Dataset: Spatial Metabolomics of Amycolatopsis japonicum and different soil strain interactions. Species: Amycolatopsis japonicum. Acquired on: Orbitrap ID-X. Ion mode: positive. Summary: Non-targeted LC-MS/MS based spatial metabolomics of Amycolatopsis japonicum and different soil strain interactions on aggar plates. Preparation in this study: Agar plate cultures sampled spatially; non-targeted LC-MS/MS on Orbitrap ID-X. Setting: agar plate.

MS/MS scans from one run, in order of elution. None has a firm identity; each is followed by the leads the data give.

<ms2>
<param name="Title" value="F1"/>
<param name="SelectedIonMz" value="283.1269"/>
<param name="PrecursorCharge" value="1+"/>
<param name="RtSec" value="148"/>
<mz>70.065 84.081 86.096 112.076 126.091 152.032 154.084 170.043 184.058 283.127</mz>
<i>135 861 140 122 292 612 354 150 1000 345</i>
<label>"C4H8N+" "C5H10N+" "C5H12N+" "C6H10NO+" "C7H12NO+" "C5H7NNaO3+" "C6H13NNaO2+" "C5H9NNaO4+" "C6H11NNaO4+ (loss of C5H9NO)" "C11H20N2NaO5+ precursor"</label>
</ms2>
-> Tentatively gamma-Glutamylleucine, CC(C)CC(NC(=O)CCC(N)C(=O)O)C(=O)O or a related isomer (C11H20N2O5, [M+Na]+). Class: Carboxylic acids and derivatives.

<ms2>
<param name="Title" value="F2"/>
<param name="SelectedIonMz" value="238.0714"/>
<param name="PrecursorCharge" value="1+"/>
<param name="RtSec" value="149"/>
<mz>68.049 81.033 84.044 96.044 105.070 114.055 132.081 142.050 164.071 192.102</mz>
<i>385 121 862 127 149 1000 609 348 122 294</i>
<label>"C4H6N+" "C5H5O+" "C4H6NO+" "C5H6NO+" "C8H9+" "C5H8NO2+" "C9H10N+" "C6H8NO3+ (loss of C5H4O2)" "C9H10NO2+ (loss of C2H2O3)" ""</label>
</ms2>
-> [M+H]+ of C11H11NO5; best candidate, uncertain: O=C(CN1C(=O)CCC1C(=O)O)c1ccco1. Class: Carboxylic acids and derivatives.
Possible structures for C11H11NO5 [M+H]+ (probability): O=C(CN1C(=O)CCC1C(=O)O)c1ccco1: 0.52; something else: 0.48

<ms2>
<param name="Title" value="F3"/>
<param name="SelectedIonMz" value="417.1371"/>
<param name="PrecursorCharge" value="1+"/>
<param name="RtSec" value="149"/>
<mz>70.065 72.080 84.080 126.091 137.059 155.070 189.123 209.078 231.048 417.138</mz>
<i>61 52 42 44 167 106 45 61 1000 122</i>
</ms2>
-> Low-mass fragments fit 155.070 C8H11O3+, 72.080 C4H10N+, 70.065 C4H8N+.

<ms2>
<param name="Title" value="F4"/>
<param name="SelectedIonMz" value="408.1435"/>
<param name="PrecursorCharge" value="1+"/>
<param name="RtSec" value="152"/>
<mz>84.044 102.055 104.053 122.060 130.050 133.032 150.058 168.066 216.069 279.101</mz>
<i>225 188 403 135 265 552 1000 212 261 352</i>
<label>"C4H6NO+" "C4H8NO2+" "C4H10NS+" "C7H8NO+" "C5H8NO3+" "C5H9O2S+" "C5H12NO2S+" "C8H10NO3+" "C9H14NO3S+" "C10H19N2O5S+"</label>
</ms2>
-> [M+H]+ of C15H25N3O8S; best candidate, uncertain: gamma-Glutamyl-gamma-glutamyl-methionine, CSCCC(NC(=O)CCC(NC(=O)CCC(N)C(=O)O)C(=O)O)C(=O)O. Class: Carboxylic acids and derivatives.
Possible structures for C15H25N3O8S [M+H]+ (probability): gamma-Glutamyl-gamma-glutamyl-methionine, CSCCC(NC(=O)CCC(NC(=O)CCC(N)C(=O)O)C(=O)O)C(=O)O: 0.53; something else: 0.47

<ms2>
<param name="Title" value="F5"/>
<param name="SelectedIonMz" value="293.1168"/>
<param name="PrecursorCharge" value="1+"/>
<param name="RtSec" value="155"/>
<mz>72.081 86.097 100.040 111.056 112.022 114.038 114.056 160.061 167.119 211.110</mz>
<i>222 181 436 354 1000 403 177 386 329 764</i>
<label>"C4H10N+" "C5H12N+" "C4H6NO2+" "C5H7N2O+" "C5H6NS+" "C5H8NS+" "C5H8NO2+" "" "" ""</label>
</ms2>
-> Ion C11H21N2O5S+, likely [M+H]+ of C11H20N2O5S; structure open. Class: Carboxylic acids and derivatives. This scan alone may not settle the call.

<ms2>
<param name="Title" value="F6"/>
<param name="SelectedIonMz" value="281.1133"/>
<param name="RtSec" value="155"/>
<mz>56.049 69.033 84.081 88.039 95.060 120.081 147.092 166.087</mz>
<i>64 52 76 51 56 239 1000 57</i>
<label>"C3H6N+" "C4H5O+" "C5H10N+" "C3H6NO2+" "C5H7N2+" "C8H10N+" "C9H11N2+" "C9H12NO2+"</label>
</ms2>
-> Tentatively Asp-Phe, NC(CC(=O)O)C(=O)NC(Cc1ccccc1)C(=O)O or a related isomer (C13H16N2O5, [M+H]+). Class: Carboxylic acids and derivatives.
Possible structures for C13H16N2O5 [M+H]+ (probability): Asp-Phe, NC(CC(=O)O)C(=O)NC(Cc1ccccc1)C(=O)O: 0.52; H-phe-asp-oh, NC(Cc1ccccc1)C(=O)NC(CC(=O)O)C(=O)O: 0.05; something else: 0.43

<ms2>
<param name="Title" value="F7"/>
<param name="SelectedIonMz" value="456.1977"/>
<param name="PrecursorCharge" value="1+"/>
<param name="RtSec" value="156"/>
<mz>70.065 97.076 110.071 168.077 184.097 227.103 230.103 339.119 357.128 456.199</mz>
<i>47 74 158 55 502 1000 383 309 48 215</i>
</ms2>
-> Tentative formulas, best first: C20H30N3O9+ (91% of fragment height). If right, neutral C20H29N3O9, [M+H]+. Assuming C20H30N3O9+: main product ions: 357.128 C15H21N2O8+, 339.119 C15H19N2O7+, 230.103 C10H16NO5+, 227.103 C10H15N2O4+, 184.097 C9H14NO3+, 168.077 C7H10N3O2+, 110.071 C5H8N3+, 97.076 C5H9N2+, 70.065 C4H8N+.

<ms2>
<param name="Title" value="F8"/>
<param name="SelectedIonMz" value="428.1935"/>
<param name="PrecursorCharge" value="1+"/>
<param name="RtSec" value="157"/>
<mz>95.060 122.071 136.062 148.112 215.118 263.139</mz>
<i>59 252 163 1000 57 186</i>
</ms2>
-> Tentative formulas, best first: C21H26N5O5+ (91% of fragment height). If right, neutral C21H25N5O5, [M+H]+. Assuming C21H26N5O5+: fragments: 263.139 C14H19N2O3+, 215.118 C13H15N2O+, 148.112 C10H14N+, 136.062 C5H6N5+, 122.071 C6H8N3+, 95.060 C5H7N2+.

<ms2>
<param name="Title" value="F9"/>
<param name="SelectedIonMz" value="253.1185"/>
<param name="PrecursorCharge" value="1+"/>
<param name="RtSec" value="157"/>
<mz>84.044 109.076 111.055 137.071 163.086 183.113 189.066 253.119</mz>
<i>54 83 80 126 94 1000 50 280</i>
<label>"C4H6NO+" "C6H9N2+" "C5H7N2O+" "C7H9N2O+" "C9H11N2O+ (loss of C3H6O3)" "C9H15N2O2+ (loss of C3H2O2)" "C10H9N2O2+ (loss of C2H8O2)" "C12H17N2O4+ precursor"</label>
</ms2>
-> Tentative composition C12H17N2O4+.

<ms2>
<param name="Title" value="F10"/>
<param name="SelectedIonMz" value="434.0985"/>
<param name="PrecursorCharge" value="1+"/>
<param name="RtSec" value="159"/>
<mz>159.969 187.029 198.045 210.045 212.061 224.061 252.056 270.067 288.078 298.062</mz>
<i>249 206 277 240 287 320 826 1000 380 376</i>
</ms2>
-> Probably not a sample metabolite as such: iron adduct ion, FeC15H26N2O9+.

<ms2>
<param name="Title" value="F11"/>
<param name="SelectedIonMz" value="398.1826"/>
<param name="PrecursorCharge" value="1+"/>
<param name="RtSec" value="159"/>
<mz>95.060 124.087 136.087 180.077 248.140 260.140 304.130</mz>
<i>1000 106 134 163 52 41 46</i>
<label>"C5H7N2+" "C6H10N3+" "C7H10N3+" "C8H10N3O2+" "C13H18N3O2+" "C14H18N3O2+" "C15H18N3O4+ (loss of C5H6N2)"</label>
</ms2>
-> Ion C20H24N5O4+, likely [M+H]+ of C20H23N5O4; structure open.

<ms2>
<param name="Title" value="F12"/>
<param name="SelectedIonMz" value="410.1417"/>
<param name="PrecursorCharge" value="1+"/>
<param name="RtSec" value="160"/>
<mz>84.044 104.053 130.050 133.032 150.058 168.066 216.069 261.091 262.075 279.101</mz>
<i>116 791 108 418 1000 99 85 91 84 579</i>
<label>"C4H6NO+" "C4H10NS+" "C5H8NO3+" "C5H9O2S+" "C5H12NO2S+" "C8H10NO3+" "C9H14NO3S+" "C10H17N2O4S+" "C10H16NO5S+" "C10H19N2O5S+"</label>
</ms2>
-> Tentatively Glu-Met-Met, CSCCC(NC(=O)C(CCSC)NC(=O)C(N)CCC(=O)O)C(=O)O or a related isomer (C15H27N3O6S2, [M+H]+). Class: Carboxylic acids and derivatives.

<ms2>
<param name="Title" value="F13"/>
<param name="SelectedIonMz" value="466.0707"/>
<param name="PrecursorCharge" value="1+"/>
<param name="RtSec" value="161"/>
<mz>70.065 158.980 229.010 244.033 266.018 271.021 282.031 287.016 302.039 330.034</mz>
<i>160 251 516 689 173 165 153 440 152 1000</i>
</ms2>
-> Low-mass fragments fit 70.065 C4H8N+.

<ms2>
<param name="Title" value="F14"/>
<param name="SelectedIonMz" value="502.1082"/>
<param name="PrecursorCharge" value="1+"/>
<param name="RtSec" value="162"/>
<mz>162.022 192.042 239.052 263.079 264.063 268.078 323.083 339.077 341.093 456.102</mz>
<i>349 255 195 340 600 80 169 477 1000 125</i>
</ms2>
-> Losses from the precursor: CH2O2 to 456.102.

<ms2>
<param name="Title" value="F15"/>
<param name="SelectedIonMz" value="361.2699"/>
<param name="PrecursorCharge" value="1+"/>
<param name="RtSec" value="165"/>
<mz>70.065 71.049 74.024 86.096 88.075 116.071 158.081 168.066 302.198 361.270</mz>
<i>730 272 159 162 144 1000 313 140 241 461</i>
<label>"C4H8N+" "C4H7O+" "C2H4NO2+" "C5H12N+" "C4H10NO+" "C5H10NO2+" "C7H12NO3+" "C8H10NO3+" "" "C18H37N2O5+ precursor"</label>
</ms2>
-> Tentative composition C18H37N2O5+.
